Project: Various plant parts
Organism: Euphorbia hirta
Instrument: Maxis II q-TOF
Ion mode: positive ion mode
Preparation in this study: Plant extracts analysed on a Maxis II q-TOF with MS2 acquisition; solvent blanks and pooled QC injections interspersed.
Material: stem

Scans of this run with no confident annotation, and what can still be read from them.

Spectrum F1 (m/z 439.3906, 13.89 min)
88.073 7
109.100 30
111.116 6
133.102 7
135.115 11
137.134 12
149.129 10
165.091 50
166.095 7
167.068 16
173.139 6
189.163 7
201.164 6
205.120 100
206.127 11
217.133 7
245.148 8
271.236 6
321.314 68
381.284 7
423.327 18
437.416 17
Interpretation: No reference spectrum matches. No confident formula. Fragments with one fitting formula: 173.139 C7H17N4O+, 165.091 C10H13O2+, 111.116 C8H15+, 109.100 C8H13+.

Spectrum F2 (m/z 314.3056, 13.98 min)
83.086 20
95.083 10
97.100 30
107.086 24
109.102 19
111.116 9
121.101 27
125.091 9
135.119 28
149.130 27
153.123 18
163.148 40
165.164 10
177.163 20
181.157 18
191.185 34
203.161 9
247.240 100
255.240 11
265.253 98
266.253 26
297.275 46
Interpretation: The ion is C19H40NO2+. A better scan would help confirm this.

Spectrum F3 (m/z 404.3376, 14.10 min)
93.069 8 C7H9+
97.100 29 C7H13+
107.085 7 C8H11+
109.100 43
125.095 38 C8H13O+
126.099 7
135.080 9 C9H11O+
143.104 15
144.109 9
153.090 19 C9H13O2+
155.106 100 C9H15O2+
156.107 16
171.102 16
173.116 66 C9H17O3+
176.161 13
185.151 13
189.111 31 C9H17O4+
200.176 31
201.179 7
228.195 43 C13H26NO2+
229.179 32 C13H25O3+
230.184 9
Interpretation: Best ion formula, uncertain: C22H46NO5+.

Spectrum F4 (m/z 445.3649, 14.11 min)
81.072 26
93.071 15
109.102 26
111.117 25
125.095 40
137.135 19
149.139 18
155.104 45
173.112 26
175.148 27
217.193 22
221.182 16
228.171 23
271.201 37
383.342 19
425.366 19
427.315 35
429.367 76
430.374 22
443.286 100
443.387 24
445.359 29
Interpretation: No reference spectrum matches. No confident formula. Fragments with one fitting formula: 111.117 C8H15+.

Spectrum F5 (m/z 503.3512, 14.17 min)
87.045 1
88.075 1
95.087 1
137.126 1
231.099 24 C12H16NaO3+
232.100 3
249.109 4
250.114 1
271.237 1
295.236 6
296.241 1
313.263 1
372.849 1
407.343 1
416.211 1
425.370 1
441.295 1
459.350 1
459.380 1
460.364 1
489.414 5
503.348 100 C32H48NaO3+ (precursor)
Interpretation: Likely formula C32H48O3 ([M+Na]+, ion C32H48NaO3+). Another ion of the same compound would help confirm this.

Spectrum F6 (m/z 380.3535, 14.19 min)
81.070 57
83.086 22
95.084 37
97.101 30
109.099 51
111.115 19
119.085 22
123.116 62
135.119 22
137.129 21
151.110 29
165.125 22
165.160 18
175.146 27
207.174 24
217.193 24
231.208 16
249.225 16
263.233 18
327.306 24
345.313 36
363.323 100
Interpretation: The ion is C24H46NO2+.

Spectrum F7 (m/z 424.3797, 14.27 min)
81.071 2
95.085 3
109.101 2
121.102 2
123.117 3
135.117 2
137.132 2
149.133 5
165.091 11 C10H13O2+
205.121 3
231.142 2
329.315 4
347.331 100 C24H43O+ (loss of C2H7NO2)
348.332 32
349.341 3
363.321 9
364.326 2
Interpretation: Best ion formula, uncertain: C26H50NO3+.

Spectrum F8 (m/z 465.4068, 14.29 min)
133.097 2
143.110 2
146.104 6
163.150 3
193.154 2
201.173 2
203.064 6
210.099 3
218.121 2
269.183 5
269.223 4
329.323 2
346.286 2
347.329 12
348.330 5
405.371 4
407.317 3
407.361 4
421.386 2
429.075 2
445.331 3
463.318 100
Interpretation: Best ion formula, uncertain: C28H53N2O3+. Another ion of the same compound would help confirm this. Much of the strong signal is not assigned to this ion.
